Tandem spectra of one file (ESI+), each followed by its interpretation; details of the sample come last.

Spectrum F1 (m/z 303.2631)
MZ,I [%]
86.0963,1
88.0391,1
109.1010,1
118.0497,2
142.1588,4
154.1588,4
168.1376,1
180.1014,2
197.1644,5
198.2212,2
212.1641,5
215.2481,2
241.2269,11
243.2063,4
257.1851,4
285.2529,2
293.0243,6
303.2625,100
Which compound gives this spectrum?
Best ion formula, uncertain: C16H35N2O3+. Elutes at 2.4 min.
Assigned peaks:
- m/z 86.0963 C5H12N+
- m/z 88.0391 C3H6NO2+
- m/z 109.1010 C8H13+
- m/z 118.0497 C4H8NO3+
- m/z 142.1588 C9H20N+
- m/z 154.1588 C10H20N+
- m/z 198.2212 C13H28N+
- m/z 215.2481 C13H31N2+ (C3H4O3 lost)
- m/z 241.2269 C14H29N2O+ (C2H6O2 lost)
- m/z 243.2063 C13H27N2O2+ (C3H8O lost)
- m/z 285.2529 C16H33N2O2+ (H2O lost)
- m/z 303.2625 precursor

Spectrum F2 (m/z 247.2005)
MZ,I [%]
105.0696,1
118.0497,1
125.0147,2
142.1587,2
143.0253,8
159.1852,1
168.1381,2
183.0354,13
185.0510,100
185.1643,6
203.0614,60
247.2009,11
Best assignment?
Ion formula C12H27N2O3+; adduct and structure open. A better scan would help confirm this. Some main peaks are unassigned, so the spectrum may be mixed. Elutes at 2.7 min.

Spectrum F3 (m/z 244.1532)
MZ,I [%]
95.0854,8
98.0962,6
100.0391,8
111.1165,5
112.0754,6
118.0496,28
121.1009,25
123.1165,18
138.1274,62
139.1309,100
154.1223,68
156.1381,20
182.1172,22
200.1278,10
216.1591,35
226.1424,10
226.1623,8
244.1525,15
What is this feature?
Ion formula C12H22NO4+; adduct and structure open. Elutes at 2.7 min.
Assigned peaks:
- m/z 95.0854 C7H11+
- m/z 98.0962 C6H12N+
- m/z 100.0391 C4H6NO2+
- m/z 111.1165 C8H15+
- m/z 112.0754 C6H10NO+
- m/z 118.0496 C4H8NO3+
- m/z 121.1009 C9H13+
- m/z 123.1165 C9H15+
- m/z 138.1274 C9H16N+
- m/z 154.1223 C9H16NO+ (C3H6O3 lost)
- m/z 156.1381 C9H18NO+ (C3H4O3 lost)
- m/z 182.1172 C10H16NO2+ (C2H6O2 lost)
- m/z 200.1278 C10H18NO3+ (C2H4O lost)
- m/z 216.1591 C11H22NO3+ (CO lost)
- m/z 226.1424 C12H20NO3+ (H2O lost)
- m/z 244.1525 precursor

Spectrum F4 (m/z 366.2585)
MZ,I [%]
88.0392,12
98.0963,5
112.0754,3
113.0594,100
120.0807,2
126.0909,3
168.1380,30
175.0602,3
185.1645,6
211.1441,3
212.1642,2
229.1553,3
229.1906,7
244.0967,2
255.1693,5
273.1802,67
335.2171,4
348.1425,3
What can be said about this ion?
Small ions: 168.1380 C10H18NO+, 113.0594 C6H9O2+, 88.0392 C3H6NO2+. Tentative formulas, best first: C16H36N3O6+ 0.31. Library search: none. Elutes at 2.7 min.

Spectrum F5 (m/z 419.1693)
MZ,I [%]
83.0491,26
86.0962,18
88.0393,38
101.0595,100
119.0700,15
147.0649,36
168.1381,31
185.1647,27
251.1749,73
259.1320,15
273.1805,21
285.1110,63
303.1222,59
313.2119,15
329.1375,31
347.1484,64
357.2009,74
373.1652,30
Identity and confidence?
Mass differences fit CH2O2 to 373.1652. Small ions: 168.1381 C10H18NO+, 147.0649 C6H11O4+, 119.0700 C5H11O3+, 101.0595 C5H9O2+, 88.0393 C3H6NO2+, 86.0962 C5H12N+, 83.0491 C5H7O+. Formula: undetermined. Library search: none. Elutes at 2.7 min.

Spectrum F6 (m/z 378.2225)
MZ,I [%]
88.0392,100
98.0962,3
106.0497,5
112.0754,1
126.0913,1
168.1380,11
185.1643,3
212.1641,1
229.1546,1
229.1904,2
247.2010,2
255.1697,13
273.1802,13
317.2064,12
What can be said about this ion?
Ion C16H32N3O7+, likely [M+H]+ of C16H31N3O7; structure open. Likely class: Carboxylic acids and derivatives. Elutes at 2.8 min.
Assigned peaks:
- m/z 88.0392 C3H6NO2+
- m/z 106.0497 C3H8NO3+
- m/z 168.1380 C10H18NO+
- m/z 255.1697 C13H23N2O3+
- m/z 273.1802 C13H25N2O4+
- m/z 317.2064 C15H29N2O5+ (CH3NO2 lost)

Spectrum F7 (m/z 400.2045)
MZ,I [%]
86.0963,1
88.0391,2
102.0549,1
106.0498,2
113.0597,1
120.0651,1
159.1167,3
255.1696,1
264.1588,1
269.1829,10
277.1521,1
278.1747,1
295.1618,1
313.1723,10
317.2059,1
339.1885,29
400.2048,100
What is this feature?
Best ion formula, uncertain: C16H31N3NaO7+. Likely class: Carboxylic acids and derivatives. This ion alone may not settle the call. Elutes at 2.8 min.
Assigned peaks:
- m/z 88.0391 C3H6NO2+
- m/z 102.0549 C4H8NO2+
- m/z 106.0498 C3H8NO3+
- m/z 159.1167 C12H15+
- m/z 269.1829 C12H26N2NaO3+
- m/z 313.1723 C13H26N2NaO5+ (C3H5NO2 lost)
- m/z 339.1885 C15H28N2NaO5+ (CH3NO2 lost)
- m/z 400.2048 precursor

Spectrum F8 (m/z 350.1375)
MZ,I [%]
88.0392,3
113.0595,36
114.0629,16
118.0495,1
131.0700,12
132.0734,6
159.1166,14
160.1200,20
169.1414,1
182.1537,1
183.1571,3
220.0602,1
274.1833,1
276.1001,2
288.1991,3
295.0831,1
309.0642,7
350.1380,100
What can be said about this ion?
Small ions: 159.1166 C12H15+, 131.0700 C6H11O3+, 113.0595 C6H9O2+, 88.0392 C3H6NO2+. Formula: undetermined. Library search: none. Elutes at 2.9 min.

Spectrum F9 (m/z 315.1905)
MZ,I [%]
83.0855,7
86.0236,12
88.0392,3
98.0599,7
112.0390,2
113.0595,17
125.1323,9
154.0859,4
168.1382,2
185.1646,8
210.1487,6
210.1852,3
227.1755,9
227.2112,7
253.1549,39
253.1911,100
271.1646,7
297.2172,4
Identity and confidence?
Ion C15H27N2O5+, likely [M+H]+ of C15H26N2O5; structure open. A better scan would help confirm this. Elutes at 2.9 min.
Assigned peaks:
- m/z 83.0855 C6H11+
- m/z 86.0236 C3H4NO2+
- m/z 98.0599 C5H8NO+
- m/z 113.0595 C6H9O2+
- m/z 125.1323 C9H17+
- m/z 185.1646 C10H21N2O+
- m/z 210.1487 C12H20NO2+
- m/z 227.1755 C12H23N2O2+ (C3H4O3 lost)
- m/z 227.2112 C13H27N2O+ (C2O4 lost)
- m/z 253.1549 C13H21N2O3+ (C2H6O2 lost)
- m/z 253.1911 C14H25N2O2+ (CH2O3 lost)
- m/z 271.1646 C13H23N2O4+ (C2H4O lost)

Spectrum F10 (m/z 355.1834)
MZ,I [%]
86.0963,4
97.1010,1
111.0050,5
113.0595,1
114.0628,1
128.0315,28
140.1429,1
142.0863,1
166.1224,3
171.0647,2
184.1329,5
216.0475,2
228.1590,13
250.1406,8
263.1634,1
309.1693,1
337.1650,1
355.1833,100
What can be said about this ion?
Small ions: 166.1224 C10H16NO+, 86.0963 C5H12N+. Formula: undetermined. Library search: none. Elutes at 3.0 min.

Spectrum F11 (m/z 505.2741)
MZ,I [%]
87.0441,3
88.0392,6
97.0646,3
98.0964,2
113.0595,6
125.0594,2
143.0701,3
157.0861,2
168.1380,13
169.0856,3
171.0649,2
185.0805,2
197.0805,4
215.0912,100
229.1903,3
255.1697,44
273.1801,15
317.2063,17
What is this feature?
Tentative formulas, best first: C23H41N2O10+ 0.85. If right, neutral C23H40N2O10, [M+H]+. Assuming C23H41N2O10+: main product ions: 317.2063 C15H29N2O5+, 273.1801 C13H25N2O4+, 255.1697 C13H23N2O3+, 215.0912 C10H15O5+, 168.1380 C10H18NO+, 113.0595 C6H9O2+, 88.0392 C3H6NO2+. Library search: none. Elutes at 3.3 min.

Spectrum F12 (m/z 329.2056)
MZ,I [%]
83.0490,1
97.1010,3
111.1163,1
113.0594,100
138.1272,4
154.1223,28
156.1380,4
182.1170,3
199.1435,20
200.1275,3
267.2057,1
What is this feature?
Ion C16H29N2O5+, likely [M+H]+ of C16H28N2O5; structure open. Elutes at 3.3 min.
Assigned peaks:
- m/z 113.0594 C6H9O2+
- m/z 154.1223 C9H16NO+
- m/z 199.1435 C10H19N2O2+

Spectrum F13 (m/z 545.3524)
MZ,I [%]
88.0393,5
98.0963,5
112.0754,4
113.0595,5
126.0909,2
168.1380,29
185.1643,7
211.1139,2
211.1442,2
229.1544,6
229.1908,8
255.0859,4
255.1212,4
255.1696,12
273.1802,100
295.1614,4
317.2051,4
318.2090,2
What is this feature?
Best ion formula, uncertain: C26H49N4O8+. Likely class: Carboxylic acids and derivatives. Elutes at 3.3 min.
Assigned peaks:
- m/z 88.0393 C3H6NO2+
- m/z 98.0963 C6H12N+
- m/z 113.0595 C6H9O2+
- m/z 168.1380 C10H18NO+
- m/z 185.1643 C10H21N2O+
- m/z 229.1544 C11H21N2O3+
- m/z 229.1908 C12H25N2O2+
- m/z 255.1696 C13H23N2O3+
- m/z 273.1802 C13H25N2O4+
- m/z 295.1614 C10H23N4O6+
- m/z 317.2051 C15H29N2O5+

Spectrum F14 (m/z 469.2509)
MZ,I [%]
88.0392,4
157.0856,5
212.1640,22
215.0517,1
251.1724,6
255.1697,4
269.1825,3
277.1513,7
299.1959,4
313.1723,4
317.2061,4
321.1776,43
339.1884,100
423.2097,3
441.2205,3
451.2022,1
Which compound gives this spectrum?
Best ion formula, uncertain: C21H38N2NaO8+. Elutes at 3.5 min.
Assigned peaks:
- m/z 157.0856 C8H13O3+
- m/z 212.1640 C12H22NO2+
- m/z 251.1724 C12H24N2NaO2+
- m/z 277.1513 C13H22N2NaO3+
- m/z 313.1723 C13H26N2NaO5+
- m/z 321.1776 C15H26N2NaO4+
- m/z 339.1884 C15H28N2NaO5+

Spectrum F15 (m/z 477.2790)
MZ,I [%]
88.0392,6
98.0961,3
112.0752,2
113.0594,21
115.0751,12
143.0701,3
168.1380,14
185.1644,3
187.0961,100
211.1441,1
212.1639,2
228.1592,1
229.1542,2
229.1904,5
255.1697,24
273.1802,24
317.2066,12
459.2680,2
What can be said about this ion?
Best ion formula, uncertain: C22H41N2O9+. Elutes at 3.5 min.
Assigned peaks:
- m/z 88.0392 C3H6NO2+
- m/z 113.0594 C6H9O2+
- m/z 115.0751 C6H11O2+
- m/z 168.1380 C10H18NO+
- m/z 187.0961 C9H15O4+
- m/z 229.1904 C12H25N2O2+
- m/z 255.1697 C13H23N2O3+
- m/z 273.1802 C13H25N2O4+
- m/z 317.2066 C15H29N2O5+

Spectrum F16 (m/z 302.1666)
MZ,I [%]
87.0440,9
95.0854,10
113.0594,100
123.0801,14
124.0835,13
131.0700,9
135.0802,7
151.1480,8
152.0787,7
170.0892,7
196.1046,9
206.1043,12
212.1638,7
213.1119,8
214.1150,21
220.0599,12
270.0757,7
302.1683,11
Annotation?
Small ions: 131.0700 C6H11O3+, 95.0854 C7H11+, 87.0440 C4H7O2+. Formula: undetermined. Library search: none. Elutes at 3.6 min.

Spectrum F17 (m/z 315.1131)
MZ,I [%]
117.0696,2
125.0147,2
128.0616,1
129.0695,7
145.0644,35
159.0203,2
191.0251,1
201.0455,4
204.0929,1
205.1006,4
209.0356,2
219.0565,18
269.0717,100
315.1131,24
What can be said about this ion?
Mass differences fit C2H6O to 269.0717. Tentative formulas, best first: C19H20ClO2+ 0.69. If right, neutral C19H19ClO2, [M+H]+. Assuming C19H20ClO2+: assigned ions: 269.0717 C17H14ClO+, 219.0565 C13H12ClO+, 205.1006 C16H13+, 145.0644 C10H9O+, 129.0695 C10H9+. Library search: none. Elutes at 3.6 min.

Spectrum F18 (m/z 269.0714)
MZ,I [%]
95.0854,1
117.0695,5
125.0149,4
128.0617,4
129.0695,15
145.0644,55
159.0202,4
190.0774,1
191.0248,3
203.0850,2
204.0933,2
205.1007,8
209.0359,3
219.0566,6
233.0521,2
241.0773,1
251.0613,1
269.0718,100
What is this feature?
Best ion formula, uncertain: C17H14ClO+. Elutes at 3.7 min.
Ranked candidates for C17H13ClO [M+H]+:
- 2-[(4-chlorophenyl)methylidene]-3,4-dihydronaphthalen-1-one, O=C1C(=Cc2ccc(Cl)cc2)CCc2ccccc21 11%
- none of these 89%
Assigned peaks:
- m/z 117.0695 C9H9+
- m/z 125.0149 C7H6Cl+
- m/z 129.0695 C10H9+
- m/z 145.0644 C10H9O+
- m/z 191.0248 C11H8ClO+ (C6H6 lost)
- m/z 205.1007 C16H13+ (CHClO lost)
- m/z 219.0566 C13H12ClO+ (C4H2 lost)
- m/z 269.0718 precursor

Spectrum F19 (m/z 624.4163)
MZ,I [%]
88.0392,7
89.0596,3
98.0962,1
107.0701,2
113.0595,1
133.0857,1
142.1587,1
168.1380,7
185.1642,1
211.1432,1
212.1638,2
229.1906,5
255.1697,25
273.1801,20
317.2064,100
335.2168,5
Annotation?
Small ions: 168.1380 C10H18NO+, 88.0392 C3H6NO2+. Formula: undetermined. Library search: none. Elutes at 3.7 min.

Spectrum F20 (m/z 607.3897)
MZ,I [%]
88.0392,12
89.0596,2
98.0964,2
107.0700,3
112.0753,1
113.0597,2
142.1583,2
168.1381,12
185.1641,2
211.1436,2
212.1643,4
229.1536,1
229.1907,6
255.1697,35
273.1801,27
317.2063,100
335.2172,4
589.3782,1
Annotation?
Small ions: 168.1381 C10H18NO+, 88.0392 C3H6NO2+. Tentative formulas, best first: C28H55N4O10+ 0.15. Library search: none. Elutes at 3.7 min.

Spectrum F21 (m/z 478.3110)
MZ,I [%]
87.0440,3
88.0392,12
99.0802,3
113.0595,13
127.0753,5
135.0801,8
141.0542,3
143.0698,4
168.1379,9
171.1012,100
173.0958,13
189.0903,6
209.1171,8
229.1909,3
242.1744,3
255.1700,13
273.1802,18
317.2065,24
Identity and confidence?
Best ion formula, uncertain: C22H44N3O8+. This ion alone may not settle the call. Elutes at 3.7 min.
Assigned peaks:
- m/z 88.0392 C3H6NO2+
- m/z 113.0595 C6H9O2+
- m/z 127.0753 C7H11O2+
- m/z 135.0801 C9H11O+
- m/z 168.1379 C10H18NO+
- m/z 171.1012 C9H15O3+
- m/z 173.0958 C12H13O+
- m/z 189.0903 C12H13O2+
- m/z 209.1171 C12H17O3+
- m/z 255.1700 C13H23N2O3+
- m/z 273.1802 C13H25N2O4+
- m/z 317.2065 C15H29N2O5+

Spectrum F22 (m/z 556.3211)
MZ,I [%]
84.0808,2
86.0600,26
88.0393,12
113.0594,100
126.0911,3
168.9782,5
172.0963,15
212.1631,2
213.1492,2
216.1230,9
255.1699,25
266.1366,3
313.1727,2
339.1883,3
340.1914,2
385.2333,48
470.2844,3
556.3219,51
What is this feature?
Small ions: 172.0963 C8H14NO3+, 113.0594 C6H9O2+, 88.0393 C3H6NO2+, 86.0600 C4H8NO+. Formula: undetermined. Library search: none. Elutes at 3.7 min.

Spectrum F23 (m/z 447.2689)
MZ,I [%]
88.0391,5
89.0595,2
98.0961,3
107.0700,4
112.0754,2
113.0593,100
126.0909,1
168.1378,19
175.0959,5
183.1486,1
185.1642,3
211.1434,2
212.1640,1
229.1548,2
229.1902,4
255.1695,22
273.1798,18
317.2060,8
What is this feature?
Best ion formula, uncertain: C21H39N2O8+. Elutes at 3.7 min.
Assigned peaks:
- m/z 88.0391 C3H6NO2+
- m/z 113.0593 C6H9O2+
- m/z 168.1378 C10H18NO+
- m/z 175.0959 C8H15O4+
- m/z 255.1695 C13H23N2O3+
- m/z 273.1798 C13H25N2O4+
- m/z 317.2060 C15H29N2O5+

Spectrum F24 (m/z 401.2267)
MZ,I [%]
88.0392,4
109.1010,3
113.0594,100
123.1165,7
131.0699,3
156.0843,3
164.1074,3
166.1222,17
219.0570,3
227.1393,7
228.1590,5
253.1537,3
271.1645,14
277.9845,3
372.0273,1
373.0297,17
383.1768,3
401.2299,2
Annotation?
Small ions: 166.1222 C10H16NO+, 123.1165 C9H15+, 113.0594 C6H9O2+. Tentative formulas, best first: C19H33N2O7+ 0.37. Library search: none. Elutes at 3.8 min.

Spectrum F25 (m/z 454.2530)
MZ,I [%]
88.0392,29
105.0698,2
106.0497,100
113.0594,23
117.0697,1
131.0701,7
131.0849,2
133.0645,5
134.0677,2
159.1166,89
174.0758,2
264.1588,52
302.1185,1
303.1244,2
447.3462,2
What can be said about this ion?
Tentative formulas, best first: C22H36N3O7+ 0.64. If right, neutral C22H35N3O7, [M+H]+. Assuming C22H36N3O7+: fragments: 264.1588 C15H22NO3+, 159.1166 C12H15+, 133.0645 C9H9O+, 131.0701 C6H11O3+, 113.0594 C6H9O2+, 106.0497 C3H8NO3+, 88.0392 C3H6NO2+. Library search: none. Elutes at 3.8 min.

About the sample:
Organism or sample type: Homo sapiens
MS platform: Q Exactive
Study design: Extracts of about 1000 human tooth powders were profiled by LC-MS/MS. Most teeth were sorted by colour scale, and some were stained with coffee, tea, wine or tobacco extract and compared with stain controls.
Sample metadata: material: tooth powder; clinical group: no disease reported; extract: methanol-water (1:1); method: C18 reverse phase, ESI positive, Q Exactive
Study: phase2 1000 teeth
